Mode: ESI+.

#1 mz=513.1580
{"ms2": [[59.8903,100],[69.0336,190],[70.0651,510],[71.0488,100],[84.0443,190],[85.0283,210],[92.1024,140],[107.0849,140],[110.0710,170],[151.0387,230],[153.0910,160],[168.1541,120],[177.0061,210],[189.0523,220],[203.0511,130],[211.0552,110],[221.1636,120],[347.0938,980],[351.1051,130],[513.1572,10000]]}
Mass differences fit C6H10O5 to 351.1051, C12H20O10 to 189.0523. Low-mass fragments fit 153.0910 C9H13O2+, 110.0710 C5H8N3+, 107.0849 C8H11+, 85.0283 C4H5O2+, 84.0443 C4H6NO+, 71.0488 C4H7O+, 70.0651 C4H8N+, 69.0336 C4H5O+. Commonly read as 110.0710 (histidine immonium), 84.0443 (glutamate or glutamine fragment), 70.0651 (proline immonium), though other structures fit. CE 27.5.

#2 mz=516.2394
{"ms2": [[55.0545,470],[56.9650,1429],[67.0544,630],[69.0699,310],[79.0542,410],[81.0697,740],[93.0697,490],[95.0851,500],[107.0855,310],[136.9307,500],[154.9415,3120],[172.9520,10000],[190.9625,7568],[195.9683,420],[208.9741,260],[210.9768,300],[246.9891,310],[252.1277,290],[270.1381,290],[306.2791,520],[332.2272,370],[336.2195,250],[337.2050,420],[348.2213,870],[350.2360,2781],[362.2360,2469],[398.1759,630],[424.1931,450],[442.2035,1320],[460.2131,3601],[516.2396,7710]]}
Low-mass fragments fit 81.0697 C6H9+, 67.0544 C5H7+. CE 27.5.

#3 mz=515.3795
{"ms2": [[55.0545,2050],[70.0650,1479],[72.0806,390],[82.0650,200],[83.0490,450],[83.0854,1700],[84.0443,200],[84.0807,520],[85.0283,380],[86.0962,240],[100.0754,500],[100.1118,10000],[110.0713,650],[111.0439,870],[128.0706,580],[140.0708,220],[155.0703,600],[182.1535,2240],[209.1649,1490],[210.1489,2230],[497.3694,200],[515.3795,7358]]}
Best ion formula, uncertain: C26H51N4O6+. Confidence 0.51. CE 27.5.
Chance of each structure for C26H50N4O6 [M+H]+: NCCCCCCNC(=O)CCCCC(=O)OCCOC(=O)CCCCC(=O)NCCCCCCN (in silico) 13%; other 87%
Peak formulas, by exact mass: 55.0545 C4H7+; 70.0650 C4H8N+; 83.0490 C5H7O+; 83.0854 C6H11+; 84.0807 C5H10N+; 100.0754 C5H10NO+; 100.1118 C6H14N+; 110.0713 C5H8N3+; 111.0439 C6H7O2+; 128.0706 C6H10NO2+; 155.0703 C8H11O3+; 182.1535 C11H20NO+; 209.1649 C12H21N2O+; 210.1489 C12H20NO2+; 515.3795 precursor

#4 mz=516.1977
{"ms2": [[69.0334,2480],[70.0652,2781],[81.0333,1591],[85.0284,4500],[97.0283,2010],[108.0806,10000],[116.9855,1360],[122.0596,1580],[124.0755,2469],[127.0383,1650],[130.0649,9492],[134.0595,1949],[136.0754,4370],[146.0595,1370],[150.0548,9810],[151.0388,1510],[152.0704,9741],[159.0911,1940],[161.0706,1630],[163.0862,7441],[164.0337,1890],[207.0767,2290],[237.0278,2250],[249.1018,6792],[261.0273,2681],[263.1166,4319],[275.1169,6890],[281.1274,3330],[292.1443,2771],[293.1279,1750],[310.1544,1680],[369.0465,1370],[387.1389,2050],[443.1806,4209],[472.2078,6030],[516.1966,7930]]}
Ion C25H30N3O9+, likely [M+H]+ of C25H29N3O9; structure open. Confidence 0.82. CE 27.5.
Chance of each structure for C25H29N3O9 [M+H]+: Cc1ncc(COC2OC(CO)C(O)C(O)C2O)c(C2NC(C(=O)O)Cc3c2[nH]c2ccccc32)c1O (in silico) 21%; other 79%
Peak formulas, by exact mass: 69.0334 C4H5O+; 70.0652 C4H8N+; 81.0333 C5H5O+; 85.0284 C4H5O2+; 97.0283 C5H5O2+; 108.0806 C7H10N+; 122.0596 C7H8NO+; 124.0755 C7H10NO+; 127.0383 C6H7O3+; 130.0649 C9H8N+; 134.0595 C8H8NO+; 136.0754 C8H10NO+; 146.0595 C9H8NO+; 150.0548 C8H8NO2+; 151.0388 C8H7O3+; 152.0704 C8H10NO2+; 159.0911 C10H11N2+; 161.0706 C9H9N2O+; 163.0862 C9H11N2O+; 164.0337 C8H6NO3+; 207.0767 C10H11N2O3+; 249.1018 C16H13N2O+; 261.0273 C12H7NO6+•; 263.1166 C17H15N2O+; 275.1169 C18H15N2O+; 281.1274 C17H17N2O2+; 292.1443 C18H18N3O+; 293.1279 C18H17N2O2+; 310.1544 C18H20N3O2+; 369.0465 C18H11NO8+•; 387.1389 C16H23N2O9+; 443.1806 C23H27N2O7+; 472.2078 C24H30N3O7+; 516.1966 precursor

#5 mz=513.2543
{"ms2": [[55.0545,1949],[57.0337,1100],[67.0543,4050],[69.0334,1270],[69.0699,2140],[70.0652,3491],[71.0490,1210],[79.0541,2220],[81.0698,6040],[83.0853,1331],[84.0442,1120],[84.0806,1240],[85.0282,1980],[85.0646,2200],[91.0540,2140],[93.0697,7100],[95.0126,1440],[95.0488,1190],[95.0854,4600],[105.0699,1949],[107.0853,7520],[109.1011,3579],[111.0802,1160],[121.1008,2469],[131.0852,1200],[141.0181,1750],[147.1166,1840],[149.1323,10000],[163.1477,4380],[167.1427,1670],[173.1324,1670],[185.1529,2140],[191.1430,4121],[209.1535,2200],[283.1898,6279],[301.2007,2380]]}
Low-mass fragments fit 173.1324 C13H17+, 167.1427 C11H19O+, 163.1477 C12H19+, 149.1323 C11H17+, 147.1166 C11H15+, 141.0181 C6H5O4+, 131.0852 C10H11+, 121.1008 C9H13+, 111.0802 C7H11O+, 109.1011 C8H13+, 107.0853 C8H11+, 105.0699 C8H9+, 95.0854 C7H11+, 95.0488 C6H7O+, 95.0126 C5H3O2+, 93.0697 C7H9+, 91.0540 C7H7+, 85.0646 C5H9O+, 85.0282 C4H5O2+, 84.0806 C5H10N+, 84.0442 C4H6NO+, 83.0853 C6H11+, 81.0698 C6H9+, 79.0541 C6H7+, 71.0490 C4H7O+, 70.0652 C4H8N+, 69.0699 C5H9+, 69.0334 C4H5O+, 67.0543 C5H7+, 57.0337 C3H5O+, 55.0545 C4H7+. Commonly read as 91.0540 (benzyl or tropylium), 70.0652 (proline immonium), though other structures fit. CE 27.5.

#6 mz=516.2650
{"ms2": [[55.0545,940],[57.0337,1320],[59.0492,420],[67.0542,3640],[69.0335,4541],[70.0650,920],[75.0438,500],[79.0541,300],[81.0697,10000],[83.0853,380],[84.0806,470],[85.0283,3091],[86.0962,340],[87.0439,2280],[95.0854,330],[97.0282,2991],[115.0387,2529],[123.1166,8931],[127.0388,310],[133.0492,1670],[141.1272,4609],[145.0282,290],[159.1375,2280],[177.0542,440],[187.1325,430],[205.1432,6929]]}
Best ion formula, uncertain: C21H42NO13+. Confidence 0.80. CE 27.5.
Peak formulas, by exact mass: 55.0545 C4H7+; 57.0337 C3H5O+; 59.0492 C3H7O+; 67.0542 C5H7+; 69.0335 C4H5O+; 75.0438 C3H7O2+; 81.0697 C6H9+; 85.0283 C4H5O2+; 87.0439 C4H7O2+; 97.0282 C5H5O2+; 115.0387 C5H7O3+; 123.1166 C9H15+; 133.0492 C5H9O4+; 141.1272 C9H17O+; 159.1375 C9H19O2+; 177.0542 C10H9O3+; 187.1325 C10H19O3+; 205.1432 C10H21O4+

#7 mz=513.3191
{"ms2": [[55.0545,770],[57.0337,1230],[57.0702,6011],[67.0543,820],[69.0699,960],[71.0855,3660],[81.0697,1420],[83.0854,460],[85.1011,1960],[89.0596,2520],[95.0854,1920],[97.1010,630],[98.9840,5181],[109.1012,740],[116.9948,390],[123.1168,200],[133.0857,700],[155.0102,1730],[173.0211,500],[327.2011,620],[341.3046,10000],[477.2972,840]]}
A weak lead: LPG 18:0, C24H49O9P, [M+H]+. Confidence 0.70. CE 27.5.
Peak formulas, by exact mass: 55.0545 C4H7+; 57.0337 C3H5O+; 57.0702 C4H9+; 67.0543 C5H7+; 69.0699 C5H9+; 71.0855 C5H11+; 81.0697 C6H9+; 83.0854 C6H11+; 85.1011 C6H13+; 89.0596 C4H9O2+; 95.0854 C7H11+; 97.1010 C7H13+; 98.9840 H4O4P+; 109.1012 C8H13+; 133.0857 C6H13O3+; 155.0102 C3H8O5P+; 173.0211 C3H10O6P+; 341.3046 C21H41O3+; 477.2972 C24H46O7P+

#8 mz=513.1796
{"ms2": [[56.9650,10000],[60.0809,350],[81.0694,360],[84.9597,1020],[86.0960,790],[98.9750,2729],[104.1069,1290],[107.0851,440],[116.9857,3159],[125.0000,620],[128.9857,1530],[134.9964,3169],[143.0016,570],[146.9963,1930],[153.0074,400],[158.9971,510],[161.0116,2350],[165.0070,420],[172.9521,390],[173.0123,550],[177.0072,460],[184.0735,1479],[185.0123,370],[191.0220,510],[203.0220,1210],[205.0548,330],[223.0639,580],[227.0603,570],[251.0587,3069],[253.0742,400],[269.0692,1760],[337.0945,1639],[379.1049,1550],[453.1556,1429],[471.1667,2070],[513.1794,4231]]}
Low-mass fragments fit 104.1069 C5H14NO+, 86.0960 C5H12N+. CE 27.5.

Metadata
Organism listed for the study: Triticum aestivum
Instrument: Q Exactive
Title: Reference metabolome of Triticum aestivum, several tissues, redundant spectra removed
